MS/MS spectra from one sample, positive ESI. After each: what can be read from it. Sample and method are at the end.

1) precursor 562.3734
strong (>30%): 104.107 [C5H14NO+] 562.375 [C32H52NO7+ precursor]
medium (5-30%): 132.102 [C6H14NO2+] 133.102 [C10H13+] 95.050 [C6H7O+] 119.086 [C9H11+] 95.086 [C7H11+] 109.066 [C7H9O+] 147.081 [C10H11O+] 107.086 [C8H11+] 105.071 [C8H9+] 121.102 [C9H13+] 149.097 [C10H13O+] 157.102 [C12H13+] 147.118 [C11H15+] 175.113 [C12H15O+] 173.097 [C12H13O+] 145.102 [C11H13+] 131.086 [C10H11+] 81.071 [C6H9+] 163.112 [C11H15O+] 178.108 [C7H16NO4+]
Assignment: Best ion formula, uncertain: C32H52NO7+. Estimated probability 0.80. Retention 10.0 min.

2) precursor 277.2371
strong (>30%): 89.060 151.097 [C6H15O4+]
medium (5-30%): 165.055 133.086 147.044 85.102 [C6H13+] 221.117 203.106
weak (<5%): 107.071 [C4H11O3+]
Assignment: Tentatively 2-[2-(2-nonoxyethoxy)ethoxy]ethanol, CCCCCCCCCOCCOCCOCCO (C15H32O4, [M+H]+). Class: Organooxygen compounds. Estimated probability 0.62. Retention 10.0 min.
Chance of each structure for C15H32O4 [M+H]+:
62% 2-[2-(2-nonoxyethoxy)ethoxy]ethanol, CCCCCCCCCOCCOCCOCCO
38% something else

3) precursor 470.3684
strong (>30%): 89.060 [C4H9O2+] 133.086 [C6H13O3+]
medium (5-30%): 85.102 [C6H13+] 177.112 [C8H17O4+] 453.342 327.201 215.201 [C13H27O2+] 117.091 [C6H13O2+]
weak (<5%): 259.227 421.232 87.045 [C4H7O2+] 107.086 [C8H11+] 283.173 109.065 81.070 239.148 221.137 119.086 121.101 95.086 105.070
Assignment: Tentatively CCCCCCCCCOCCOCCOCCOCCOCCOCCOCCO (C23H48O8, [M+NH4]+). Class: Organooxygen compounds. Estimated probability 0.60. Retention 10.0 min.
Chance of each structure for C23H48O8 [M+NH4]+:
60% CCCCCCCCCOCCOCCOCCOCCOCCOCCOCCO
40% something else

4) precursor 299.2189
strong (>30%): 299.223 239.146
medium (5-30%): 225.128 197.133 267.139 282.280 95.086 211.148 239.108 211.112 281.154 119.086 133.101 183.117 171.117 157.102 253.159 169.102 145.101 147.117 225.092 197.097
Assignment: Low-mass fragments fit 95.086 C7H11+. Formula: undetermined. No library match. Retention 10.0 min.

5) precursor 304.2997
strong (>30%): 304.300 [C21H38N+ precursor] 91.055 [C7H7+]
medium (5-30%): 212.237 [C14H30N+]
Assignment: [M]+ of C21H38N: Benzododecinium, CCCCCCCCCCCC[N+](C)(C)Cc1ccccc1, or an isomer much like it. Class: Benzene and substituted derivatives. Estimated probability 0.97. Retention 10.0 min.
Chance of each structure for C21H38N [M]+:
97% Benzododecinium, CCCCCCCCCCCC[N+](C)(C)Cc1ccccc1
3% something else

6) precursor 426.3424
strong (>30%): 89.060 [C4H9O2+] 133.086 [C6H13O3+]
medium (5-30%): 377.196 345.170 85.102 [C6H13+] 317.175 299.165 359.184 409.314 257.153 133.101 [C10H13+] 331.191 349.203 285.150 119.086 [C9H11+] 161.096 [C11H13O+] 327.158 283.175 177.112 [C8H17O4+] 145.102 [C11H13+] 239.145 225.127
Assignment: [M+NH4]+ of C21H44O7; a weak lead is CCCCCCCCCOCCOCCOCCOCCOCCOCCO or something close to it. Class: Organooxygen compounds. Estimated probability 0.51. Retention 10.0 min.
Chance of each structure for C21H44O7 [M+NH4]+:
22% CCCCCCCCCOCCOCCOCCOCCOCCOCCO
78% something else

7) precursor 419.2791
strong (>30%): 419.280 [C25H39O5+ precursor] 209.117
medium (5-30%): 181.122 [C11H17O2+] 107.086 [C8H11+] 125.096 [C8H13O+] 187.112 [C13H15O+] 135.081 [C9H11O+] 121.101 [C9H13+] 119.086 [C9H11+] 267.139 137.096 [C9H13O+] 95.086 [C7H11+] 133.101 [C10H13+] 171.117 [C13H15+] 387.176 157.101 [C12H13+] 93.071 [C7H9+] 109.102 [C8H13+] 81.070 [C6H9+] 225.128 [C16H17O+] 281.154 173.097 [C12H13O+]
Assignment: The ion is C25H39O5+. Estimated probability 0.99. Retention 10.0 min.

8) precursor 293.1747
strong (>30%): 237.112 [C13H17O4+] 209.117 [C12H17O3+] 181.050 [C9H9O4+]
medium (5-30%): 191.107 [C12H15O2+] 153.055 [C8H9O3+] 219.102 [C13H15O3+] 111.044 [C6H7O2+] 195.102 [C11H15O3+] 181.122 [C11H17O2+] 163.039 [C9H7O3+]
weak (<5%): 163.112 [C11H15O+] 293.175 [C17H25O4+ precursor] 125.060 [C7H9O2+] 119.086 121.102 261.148 145.101 159.117 135.044 111.081
Assignment: Ion C17H25O4+, likely [M+H]+ of C17H24O4; structure open. Estimated probability 0.83. Retention 10.1 min.

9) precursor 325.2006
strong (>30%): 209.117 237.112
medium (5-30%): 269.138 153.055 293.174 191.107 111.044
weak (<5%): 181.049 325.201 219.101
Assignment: Ion C18H29O5+, likely [M+H]+ of C18H28O5; structure open. Retention 10.1 min.

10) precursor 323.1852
strong (>30%): 323.187 [C18H27O5+ precursor] 291.160 [C17H23O4+] 305.176 [C18H25O4+]
medium (5-30%): 249.148 245.153 231.138 [C15H19O2+] 107.086 [C8H11+] 119.086 [C9H11+] 239.127 185.133 [C14H17+] 161.096 [C11H13O+] 193.086 [C11H13O3+] 171.117 [C13H15+] 157.101 [C12H13+] 263.166 [C16H23O3+] 189.091 [C12H13O2+] 309.087 145.101 [C11H13+] 199.148 [C15H19+] 95.086 [C7H11+] 147.080 [C10H11O+] 133.101 [C10H13+]
Assignment: Ion C18H27O5+, likely [M+H]+ of C18H26O5; structure open. Estimated probability 0.89. Retention 10.1 min.

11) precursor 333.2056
strong (>30%): 284.136 224.115 333.207 [C20H29O4+ precursor] 273.149 [C17H21O3+] 213.127 [C15H17O+] 201.127 [C14H17O+] 273.185 [C18H25O2+] 301.180 [C19H25O3+] 315.196 [C20H27O3+] 277.163 157.101 [C12H13+] 199.112 [C14H15O+] 185.133 [C14H17+] 259.133 287.201 [C19H27O2+] 171.117 [C13H15+] 223.112 241.122 301.144 145.101 [C11H13+] 107.086 [C8H11+] 121.102 [C9H13+]
Assignment: The ion is C20H29O4+. Estimated probability 1.00. Retention 10.1 min.

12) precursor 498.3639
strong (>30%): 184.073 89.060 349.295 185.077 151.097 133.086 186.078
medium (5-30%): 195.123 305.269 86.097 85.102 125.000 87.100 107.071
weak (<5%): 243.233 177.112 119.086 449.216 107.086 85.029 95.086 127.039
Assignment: Low-mass fragments fit 133.086 C6H13O3+, 107.071 C4H11O3+, 89.060 C4H9O2+, 86.097 C5H12N+, 85.102 C6H13+. Formula: undetermined. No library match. Retention 10.1 min.

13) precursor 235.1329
strong (>30%): 235.133 [C14H19O3+ precursor] 217.122 [C14H17O2+]
medium (5-30%): 119.086 [C9H11+] 175.148 133.101 [C10H13+] 189.164 147.117 [C11H15+] 161.096 [C11H13O+] 179.070 [C10H11O3+] 175.112 [C12H15O+] 217.158 107.086 [C8H11+] 105.070 [C8H9+] 161.132 121.102 [C9H13+] 175.075 [C11H11O2+] 95.086 [C7H11+] 179.107 [C11H15O2+] 147.080 [C10H11O+] 189.128 [C13H17O+] 157.101 [C12H13+] 81.070 [C6H9+]
Assignment: Ion C14H19O3+, likely [M+H]+ of C14H18O3; structure open. Estimated probability 0.84. Retention 10.1 min.

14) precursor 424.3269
strong (>30%): 107.071 [C4H11O3+] 261.243 [C15H33O3+] 89.060 [C4H9O2+] 375.177
medium (5-30%): 85.029 [C4H5O2+] 375.223 343.154 107.086 [C8H11+] 347.186 357.207 133.101 [C10H13+] 329.212 389.236 297.149 329.174 315.159 121.101 [C9H13+] 173.096 [C12H13O+] 269.154 171.117 [C13H15+] 119.086 [C9H11+] 85.102 [C6H13+]
Assignment: Ion C21H46NO7+, likely [M+NH4]+ of C21H42O7; structure open. A better scan would help confirm this. Estimated probability 0.84. Retention 10.2 min.

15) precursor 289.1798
strong (>30%): 289.180 [C18H25O3+ precursor] 229.158 229.123 [C15H17O2+] 257.154 [C17H21O2+]
medium (5-30%): 149.060 [C9H9O2+] 215.144 [C15H19O+] 271.170 [C18H23O2+] 145.102 [C11H13+] 187.112 [C13H15O+] 159.117 [C12H15+] 173.096 [C12H13O+] 133.101 [C10H13+] 157.101 [C12H13+] 257.118 211.148 [C16H19+] 95.086 [C7H11+] 107.086 [C8H11+] 105.070 [C8H9+] 173.133 [C13H17+] 171.117 [C13H15+] 201.128 [C14H17O+] 119.086 [C9H11+]
Assignment: The ion is C18H25O3+. Estimated probability 0.99. Retention 10.2 min.

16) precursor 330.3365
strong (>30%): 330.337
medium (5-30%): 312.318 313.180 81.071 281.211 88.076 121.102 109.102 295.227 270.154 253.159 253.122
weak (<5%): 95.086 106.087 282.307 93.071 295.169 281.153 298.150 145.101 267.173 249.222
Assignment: Best ion formula, uncertain: C20H44NO2+. A better scan would help confirm this. Retention 10.2 min.

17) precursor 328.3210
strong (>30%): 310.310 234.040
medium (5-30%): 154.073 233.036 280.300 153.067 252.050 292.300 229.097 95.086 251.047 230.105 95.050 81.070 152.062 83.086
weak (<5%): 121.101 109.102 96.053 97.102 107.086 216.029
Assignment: Ion C20H42NO2+, likely [M+H]+ of C20H41NO2; structure open. Retention 10.2 min.

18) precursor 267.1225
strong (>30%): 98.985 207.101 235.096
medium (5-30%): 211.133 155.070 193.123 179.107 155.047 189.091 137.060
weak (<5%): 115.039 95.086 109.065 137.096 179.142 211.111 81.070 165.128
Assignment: Ion C14H19O5+, likely [M+H]+ of C14H18O5; structure open. Retention 10.2 min.

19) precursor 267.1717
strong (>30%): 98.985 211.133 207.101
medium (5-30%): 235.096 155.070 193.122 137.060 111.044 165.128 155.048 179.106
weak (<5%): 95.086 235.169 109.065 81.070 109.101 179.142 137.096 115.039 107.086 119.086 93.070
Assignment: Tentatively Tributyl phosphate, CCCCOP(=O)(OCCCC)OCCCC (C12H27O4P, [M+H]+). Much of the strong signal is not assigned to this ion. Retention 10.2 min.

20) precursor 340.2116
strong (>30%): 235.096 207.102 [C12H15O3+] 267.123 [C14H19O5+]
medium (5-30%): 280.146 95.086 [C7H11+] 273.184 263.165 [C16H23O3+] 121.102 [C9H13+] 81.070 [C6H9+] 173.133 [C13H17+] 115.039 [C5H7O3+] 159.117 [C12H15+] 107.086 [C8H11+] 145.101 [C11H13+] 109.102 [C8H13+] 213.128 [C15H17O+] 93.070 [C7H9+] 133.101 [C10H13+] 119.086 [C9H11+] 147.117 [C11H15+] 305.210 105.070 [C8H9+]
Assignment: Best ion formula, uncertain: C18H30NO5+. A better scan would help confirm this. Estimated probability 0.70. Retention 10.3 min.

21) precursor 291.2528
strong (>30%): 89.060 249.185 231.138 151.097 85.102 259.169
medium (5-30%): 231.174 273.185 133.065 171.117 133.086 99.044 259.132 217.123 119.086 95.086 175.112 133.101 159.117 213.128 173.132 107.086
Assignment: Best ion formula, uncertain: C16H35O4+. Retention 10.3 min.

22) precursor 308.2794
strong (>30%): 89.060 151.097 [C6H15O4+] 85.102 [C6H13+]
medium (5-30%): 291.253 117.055 [C5H9O3+] 133.086 259.133 191.143 85.029 [C4H5O2+] 107.070 [C4H11O3+] 179.055
weak (<5%): 221.117 231.138 95.086 [C7H11+] 175.112 109.102 [C8H13+] 291.195 115.039 83.086 133.101 107.086 259.168
Assignment: [M+NH4]+ of C16H34O4; a weak lead is 2-[2-(2-decoxyethoxy)ethoxy]ethanol, CCCCCCCCCCOCCOCCOCCO or something close to it. Class: Organooxygen compounds. Estimated probability 0.52. Retention 10.3 min.
Chance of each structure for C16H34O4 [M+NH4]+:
52% 2-[2-(2-decoxyethoxy)ethoxy]ethanol, CCCCCCCCCCOCCOCCOCCO
11% 2-[2-[2-(8-methylnonoxy)ethoxy]ethoxy]ethanol, CC(C)CCCCCCCOCCOCCOCCO
37% something else

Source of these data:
Source given for the study: environmental samples
MS platform: Q Exactive
Study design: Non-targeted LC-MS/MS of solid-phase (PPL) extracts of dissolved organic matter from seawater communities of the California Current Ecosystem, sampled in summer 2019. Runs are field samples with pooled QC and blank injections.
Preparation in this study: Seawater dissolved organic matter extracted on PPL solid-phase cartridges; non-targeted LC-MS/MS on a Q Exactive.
Extract: PPL solid-phase extraction
Material: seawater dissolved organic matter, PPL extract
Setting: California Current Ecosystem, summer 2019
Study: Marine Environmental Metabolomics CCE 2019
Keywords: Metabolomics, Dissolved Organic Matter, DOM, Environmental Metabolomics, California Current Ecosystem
